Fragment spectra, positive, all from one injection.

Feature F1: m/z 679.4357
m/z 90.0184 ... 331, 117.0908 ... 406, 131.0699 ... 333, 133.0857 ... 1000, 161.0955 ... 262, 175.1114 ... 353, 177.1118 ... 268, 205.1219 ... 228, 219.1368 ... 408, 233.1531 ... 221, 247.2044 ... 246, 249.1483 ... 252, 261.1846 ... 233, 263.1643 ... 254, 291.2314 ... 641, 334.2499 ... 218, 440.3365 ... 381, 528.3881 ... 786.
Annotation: Tentative formulas, best first: C33H63N2O12+, score 0.10. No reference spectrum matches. Elutes at 1007 s.

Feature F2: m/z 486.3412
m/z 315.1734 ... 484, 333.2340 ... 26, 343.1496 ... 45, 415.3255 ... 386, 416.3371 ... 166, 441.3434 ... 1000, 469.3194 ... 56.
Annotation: Best ion formula, uncertain: C26H48NO7+. This scan alone may not settle the call. Elutes at 1008 s.
Assigned peaks: m/z 416.3371 C23H46NO5+ (loss of C3H2O2)

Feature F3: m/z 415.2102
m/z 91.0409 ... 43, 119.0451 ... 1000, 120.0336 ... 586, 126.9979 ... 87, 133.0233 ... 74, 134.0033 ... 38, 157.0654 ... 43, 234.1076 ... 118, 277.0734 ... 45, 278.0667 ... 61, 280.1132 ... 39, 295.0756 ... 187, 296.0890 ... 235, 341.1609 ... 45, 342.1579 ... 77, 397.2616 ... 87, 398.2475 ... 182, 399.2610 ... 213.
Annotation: Best ion formula, uncertain: C24H31O6+. This scan alone may not settle the call. Some main peaks are unassigned, so the spectrum may be mixed. Elutes at 1009 s.

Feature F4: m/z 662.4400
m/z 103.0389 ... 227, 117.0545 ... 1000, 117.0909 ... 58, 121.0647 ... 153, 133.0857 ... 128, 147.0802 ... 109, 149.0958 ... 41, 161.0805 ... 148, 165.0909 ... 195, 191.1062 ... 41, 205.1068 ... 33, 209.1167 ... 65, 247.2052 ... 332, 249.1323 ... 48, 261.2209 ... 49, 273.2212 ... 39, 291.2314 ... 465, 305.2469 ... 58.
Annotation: By mass alone: 121.0647 C8H9O+, 117.0545 C5H9O3+, 103.0389 C4H7O3+. Tentative formulas, best first: C41H60NO6+, score 0.48. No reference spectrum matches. Elutes at 1011 s.

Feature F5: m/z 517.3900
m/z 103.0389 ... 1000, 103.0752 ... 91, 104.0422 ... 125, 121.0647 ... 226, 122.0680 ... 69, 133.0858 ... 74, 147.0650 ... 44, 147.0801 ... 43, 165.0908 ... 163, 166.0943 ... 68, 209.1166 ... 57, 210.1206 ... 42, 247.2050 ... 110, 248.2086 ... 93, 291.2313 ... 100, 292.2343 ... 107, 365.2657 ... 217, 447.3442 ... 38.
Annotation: By mass alone: 133.0858 C6H13O3+, 121.0647 C8H9O+, 103.0752 C5H11O2+, 103.0389 C4H7O3+. No formula scored well. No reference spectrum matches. Elutes at 1015 s.

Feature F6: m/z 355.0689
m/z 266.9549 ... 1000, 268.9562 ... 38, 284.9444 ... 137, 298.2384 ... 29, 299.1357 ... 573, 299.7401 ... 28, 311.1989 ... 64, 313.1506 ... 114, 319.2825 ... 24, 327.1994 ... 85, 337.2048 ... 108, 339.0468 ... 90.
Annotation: Reads as siloxane background ion. This scan alone may not settle the call. Elutes at 1018 s.

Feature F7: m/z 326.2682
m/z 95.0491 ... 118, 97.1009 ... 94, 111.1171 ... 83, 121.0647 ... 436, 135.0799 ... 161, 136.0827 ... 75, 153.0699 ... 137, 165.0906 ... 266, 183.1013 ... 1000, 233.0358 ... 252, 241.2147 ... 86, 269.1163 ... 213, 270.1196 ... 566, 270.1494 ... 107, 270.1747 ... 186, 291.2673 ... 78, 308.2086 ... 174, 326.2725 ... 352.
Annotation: Best ion formula, uncertain: C19H36NO3+. Elutes at 1018 s.
Possible structures for C19H32O3 [M+NH4]+ (probability): 2-[2-(4-nonylphenoxy)ethoxy]ethanol, CCCCCCCCCc1ccc(OCCOCCO)cc1, p=28%; something else, p=72%
Assigned peaks: m/z 326.2725 C19H36NO3+ precursor; m/z 183.1013 C10H15O3+ (loss of C9H21N); m/z 165.0906 C10H13O2+ (loss of C9H23NO); m/z 135.0799 C9H11O+ (loss of C10H25NO2); m/z 121.0647 C8H9O+; m/z 111.1171 C8H15+; m/z 97.1009 C7H13+; m/z 95.0491 C6H7O+

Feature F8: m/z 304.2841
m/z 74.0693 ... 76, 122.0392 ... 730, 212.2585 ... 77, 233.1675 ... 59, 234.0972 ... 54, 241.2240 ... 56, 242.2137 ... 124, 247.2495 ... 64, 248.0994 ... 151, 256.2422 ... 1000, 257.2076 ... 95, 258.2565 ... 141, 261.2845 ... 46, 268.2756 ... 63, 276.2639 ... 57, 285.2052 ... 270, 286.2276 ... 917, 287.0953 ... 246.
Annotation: Composition C17H38NO3+; not identified further. This scan alone may not settle the call. Some main peaks are unassigned, so the spectrum may be mixed. Elutes at 1019 s.

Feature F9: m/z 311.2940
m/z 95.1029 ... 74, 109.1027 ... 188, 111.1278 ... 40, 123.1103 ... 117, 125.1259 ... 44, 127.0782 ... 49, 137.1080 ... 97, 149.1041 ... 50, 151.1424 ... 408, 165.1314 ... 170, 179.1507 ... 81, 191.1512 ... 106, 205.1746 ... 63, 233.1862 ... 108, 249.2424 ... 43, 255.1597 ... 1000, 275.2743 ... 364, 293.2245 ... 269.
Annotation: Best ion formula, uncertain: C20H39O2+. Some main peaks are unassigned, so the spectrum may be mixed. Elutes at 1024 s.

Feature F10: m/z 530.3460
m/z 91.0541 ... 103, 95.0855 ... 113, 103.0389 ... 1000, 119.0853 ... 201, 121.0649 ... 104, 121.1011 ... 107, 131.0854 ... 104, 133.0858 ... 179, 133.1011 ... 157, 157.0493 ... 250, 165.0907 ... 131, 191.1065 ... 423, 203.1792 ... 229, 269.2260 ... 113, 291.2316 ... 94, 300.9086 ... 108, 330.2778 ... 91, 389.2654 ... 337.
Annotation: By mass alone: 133.1011 C10H13+, 133.0858 C6H13O3+, 131.0854 C10H11+, 121.1011 C9H13+, 121.0649 C8H9O+, 119.0853 C9H11+, 103.0389 C4H7O3+, 95.0855 C7H11+, 91.0541 C7H7+. Possible markers: 133.0858 (polyethylene glycol unit). No formula scored well. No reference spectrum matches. Elutes at 1026 s.

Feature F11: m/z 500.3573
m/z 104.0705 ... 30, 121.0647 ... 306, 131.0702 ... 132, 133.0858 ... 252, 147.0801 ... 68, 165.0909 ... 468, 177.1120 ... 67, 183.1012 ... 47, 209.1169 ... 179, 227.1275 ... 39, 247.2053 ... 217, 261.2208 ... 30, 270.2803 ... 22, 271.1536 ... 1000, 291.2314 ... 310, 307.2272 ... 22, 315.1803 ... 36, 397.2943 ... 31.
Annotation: [M+NH4]+ of C27H46O7; a weak lead is CCCCCCCCCc1ccc(OCCOCCOCCOCCOCCC(=O)OC)cc1 or something close to it. Elutes at 1027 s.
Possible structures for C27H46O7 [M+NH4]+ (probability): CCCCCCCCCc1ccc(OCCOCCOCCOCCOCCC(=O)OC)cc1, p=41%; CCCCCCCCCc1ccc(OCCOCCOCCOCCOCCCC(=O)O)cc1, p=4%; something else, p=55%
Assigned peaks: m/z 291.2314 C19H31O2+; m/z 271.1536 C14H23O5+; m/z 247.2053 C17H27O+; m/z 209.1169 C12H17O3+; m/z 183.1012 C10H15O3+; m/z 165.0909 C10H13O2+; m/z 147.0801 C10H11O+; m/z 131.0702 C6H11O3+; m/z 121.0647 C8H9O+

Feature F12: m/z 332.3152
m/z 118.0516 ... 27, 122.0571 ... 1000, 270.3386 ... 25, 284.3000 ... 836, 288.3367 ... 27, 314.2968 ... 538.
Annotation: Best ion formula, uncertain: C19H42NO3+. This scan alone may not settle the call. Some main peaks are unassigned, so the spectrum may be mixed. Elutes at 1036 s.

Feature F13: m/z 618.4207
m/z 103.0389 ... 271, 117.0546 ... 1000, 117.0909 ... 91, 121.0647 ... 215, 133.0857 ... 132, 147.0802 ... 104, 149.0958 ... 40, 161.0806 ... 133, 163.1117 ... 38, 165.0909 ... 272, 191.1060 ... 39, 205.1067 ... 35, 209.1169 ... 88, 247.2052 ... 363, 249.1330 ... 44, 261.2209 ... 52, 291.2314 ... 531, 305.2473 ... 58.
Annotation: [M+NH4]+ of C32H56O10; a weak lead is CCCCCCCCCc1ccc(OCCOCCOCCOCCOCCOCCOCCOCC(=O)OC)cc1 or something close to it. Elutes at 1036 s.
Possible structures for C32H56O10 [M+NH4]+ (probability): CCCCCCCCCc1ccc(OCCOCCOCCOCCOCCOCCOCCOCC(=O)OC)cc1, p=35%; CCCCCCCCCc1ccc(OCCOCCOCCOCCOCCOCCOCCOCCC(=O)O)cc1, p=23%; something else, p=42%
Assigned peaks: m/z 305.2473 C20H33O2+; m/z 291.2314 C19H31O2+; m/z 261.2209 C18H29O+; m/z 249.1330 C11H21O6+; m/z 247.2052 C17H27O+; m/z 209.1169 C12H17O3+; m/z 165.0909 C10H13O2+; m/z 161.0806 C7H13O4+; m/z 149.0958 C10H13O+; m/z 147.0802 C10H11O+; m/z 133.0857 C6H13O3+; m/z 121.0647 C8H9O+; m/z 117.0909 C6H13O2+; m/z 117.0546 C5H9O3+; m/z 103.0389 C4H7O3+

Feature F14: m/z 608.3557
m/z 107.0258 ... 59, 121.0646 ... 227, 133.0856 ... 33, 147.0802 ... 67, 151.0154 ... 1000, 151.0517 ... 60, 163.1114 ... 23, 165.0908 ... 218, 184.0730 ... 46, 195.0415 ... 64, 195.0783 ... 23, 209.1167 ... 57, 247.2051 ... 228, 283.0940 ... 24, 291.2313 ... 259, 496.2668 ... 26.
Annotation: By mass alone: 121.0646 C8H9O+. Tentative formulas, best first: C29H55NO10P+, score 0.45. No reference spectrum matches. Elutes at 1038 s.

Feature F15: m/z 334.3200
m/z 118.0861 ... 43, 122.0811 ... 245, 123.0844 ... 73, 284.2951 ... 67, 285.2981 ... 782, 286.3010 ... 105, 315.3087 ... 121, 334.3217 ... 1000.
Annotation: By mass alone: 122.0811 C4H12NO3+, 118.0861 C5H12NO2+. No formula scored well. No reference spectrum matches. Elutes at 1039 s.

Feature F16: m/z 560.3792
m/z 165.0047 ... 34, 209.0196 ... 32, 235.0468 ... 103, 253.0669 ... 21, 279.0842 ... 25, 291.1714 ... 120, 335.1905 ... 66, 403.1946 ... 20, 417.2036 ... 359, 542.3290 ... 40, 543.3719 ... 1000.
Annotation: Best ion formula, uncertain: C29H54NO9+. This scan alone may not settle the call. Elutes at 1041 s.

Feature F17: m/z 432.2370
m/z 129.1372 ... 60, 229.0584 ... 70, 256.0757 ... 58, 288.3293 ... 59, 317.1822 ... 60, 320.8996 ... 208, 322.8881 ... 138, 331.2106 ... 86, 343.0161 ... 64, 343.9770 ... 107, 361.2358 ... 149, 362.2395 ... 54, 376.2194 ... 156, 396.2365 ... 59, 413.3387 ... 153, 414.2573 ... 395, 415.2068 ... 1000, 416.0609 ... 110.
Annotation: Best ion formula, uncertain: C24H34NO6+. Elutes at 1045 s.

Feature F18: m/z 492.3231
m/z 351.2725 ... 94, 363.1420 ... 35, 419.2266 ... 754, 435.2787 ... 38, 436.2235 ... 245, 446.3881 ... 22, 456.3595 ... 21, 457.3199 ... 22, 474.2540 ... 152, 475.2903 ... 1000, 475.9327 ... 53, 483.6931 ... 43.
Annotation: Best ion formula, uncertain: C28H47NO4P+. This scan alone may not settle the call. Some main peaks are unassigned, so the spectrum may be mixed. Elutes at 1049 s.

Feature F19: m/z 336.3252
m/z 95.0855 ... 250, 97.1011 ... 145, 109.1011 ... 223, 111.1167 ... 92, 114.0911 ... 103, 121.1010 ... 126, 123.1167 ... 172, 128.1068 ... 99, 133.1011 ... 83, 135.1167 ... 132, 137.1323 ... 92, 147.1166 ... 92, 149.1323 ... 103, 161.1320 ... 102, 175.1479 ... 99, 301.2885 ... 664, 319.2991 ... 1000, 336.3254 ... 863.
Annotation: Composition C22H42NO+; not identified further. Elutes at 1053 s.
Assigned peaks: m/z 336.3254 C22H42NO+ precursor; m/z 319.2991 C22H39O+ (loss of NH3); m/z 301.2885 C22H37+ (loss of H2O + NH3); m/z 175.1479 C13H19+ (loss of C9H23NO); m/z 161.1320 C12H17+ (loss of C10H25NO); m/z 149.1323 C11H17+ (loss of C11H25NO); m/z 147.1166 C11H15+ (loss of C11H27NO); m/z 137.1323 C10H17+ (loss of C12H25NO); m/z 135.1167 C10H15+; m/z 133.1011 C10H13+; m/z 128.1068 C7H14NO+; m/z 123.1167 C9H15+; m/z 121.1010 C9H13+; m/z 114.0911 C6H12NO+; m/z 111.1167 C8H15+; m/z 109.1011 C8H13+; m/z 97.1011 C7H13+; m/z 95.0855 C7H11+

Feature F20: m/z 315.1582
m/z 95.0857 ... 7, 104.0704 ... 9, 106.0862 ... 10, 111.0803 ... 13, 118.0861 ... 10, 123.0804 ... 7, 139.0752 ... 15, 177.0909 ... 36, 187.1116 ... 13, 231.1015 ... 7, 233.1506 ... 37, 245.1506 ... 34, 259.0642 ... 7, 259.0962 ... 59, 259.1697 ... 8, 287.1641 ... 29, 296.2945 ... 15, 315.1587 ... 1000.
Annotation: Best ion formula, uncertain: C19H23O4+. This scan alone may not settle the call. Elutes at 1056 s.
Assigned peaks: m/z 315.1587 C19H23O4+ precursor; m/z 287.1641 C18H23O3+ (loss of CO); m/z 259.1697 C17H23O2+ (loss of C2O2); m/z 259.0962 C15H15O4+ (loss of C4H8); m/z 231.1015 C14H15O3+ (loss of C5H8O); m/z 187.1116 C13H15O+ (loss of C6H8O3); m/z 177.0909 C11H13O2+ (loss of C8H10O2); m/z 139.0752 C8H11O2+ (loss of C11H12O2); m/z 123.0804 C8H11O+ (loss of C11H12O3); m/z 111.0803 C7H11O+; m/z 95.0857 C7H11+

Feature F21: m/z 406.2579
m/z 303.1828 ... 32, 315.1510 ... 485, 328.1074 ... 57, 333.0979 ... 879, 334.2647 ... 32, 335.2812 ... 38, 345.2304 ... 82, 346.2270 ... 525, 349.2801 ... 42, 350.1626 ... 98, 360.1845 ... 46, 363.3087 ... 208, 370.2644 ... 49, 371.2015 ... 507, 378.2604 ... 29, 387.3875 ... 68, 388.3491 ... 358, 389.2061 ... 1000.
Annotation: Best ion formula, uncertain: C23H36NO5+. This scan alone may not settle the call. Some main peaks are unassigned, so the spectrum may be mixed. Elutes at 1058 s.

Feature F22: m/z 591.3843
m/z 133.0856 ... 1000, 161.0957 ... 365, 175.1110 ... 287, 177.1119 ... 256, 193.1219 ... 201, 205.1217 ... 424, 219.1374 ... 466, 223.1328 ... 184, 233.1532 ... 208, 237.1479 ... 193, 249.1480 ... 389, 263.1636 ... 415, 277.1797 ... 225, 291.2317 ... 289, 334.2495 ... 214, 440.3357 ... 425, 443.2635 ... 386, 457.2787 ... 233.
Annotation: Tentative formulas, best first: C29H55N2O10+, score 0.29. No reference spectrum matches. Elutes at 1060 s.

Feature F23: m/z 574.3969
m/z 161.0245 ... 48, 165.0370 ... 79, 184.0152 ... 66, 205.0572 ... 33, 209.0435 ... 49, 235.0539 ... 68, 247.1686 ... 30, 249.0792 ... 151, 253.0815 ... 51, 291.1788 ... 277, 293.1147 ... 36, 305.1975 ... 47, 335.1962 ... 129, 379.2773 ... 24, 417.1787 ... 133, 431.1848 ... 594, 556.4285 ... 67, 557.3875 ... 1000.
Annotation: Composition C30H56NO9+; not identified further. This scan alone may not settle the call. Elutes at 1061 s.

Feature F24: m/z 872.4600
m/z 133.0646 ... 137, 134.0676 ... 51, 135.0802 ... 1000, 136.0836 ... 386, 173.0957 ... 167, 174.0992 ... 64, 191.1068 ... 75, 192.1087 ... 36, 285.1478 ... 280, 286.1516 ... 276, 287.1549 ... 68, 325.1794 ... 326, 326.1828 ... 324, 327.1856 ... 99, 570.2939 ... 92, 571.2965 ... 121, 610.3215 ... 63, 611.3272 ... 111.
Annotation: Best ion formula, uncertain: C54H64NO9+. The selected precursor is its M+2 isotope peak. Elutes at 1064 s.

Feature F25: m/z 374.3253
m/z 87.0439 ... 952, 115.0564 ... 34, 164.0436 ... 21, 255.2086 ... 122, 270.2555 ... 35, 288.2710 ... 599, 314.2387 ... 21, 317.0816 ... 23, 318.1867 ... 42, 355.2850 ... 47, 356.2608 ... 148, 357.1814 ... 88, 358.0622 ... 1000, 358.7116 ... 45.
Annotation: Best ion formula, uncertain: C21H44NO4+. This scan alone may not settle the call. Elutes at 1069 s.

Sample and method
Sample origin: Homo sapiens
Mass spectrometer: LTQ Orbitrap Velos
Preparation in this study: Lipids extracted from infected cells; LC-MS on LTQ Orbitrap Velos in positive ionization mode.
Sample metadata: treatment: icSARS-CoV delta ORF6 mutant infection; time: 12 h post-infection; method: lipidomics, positive ionization, LTQ Orbitrap Velos; dose: MOI 5; strain: 2B4; material: cells
Data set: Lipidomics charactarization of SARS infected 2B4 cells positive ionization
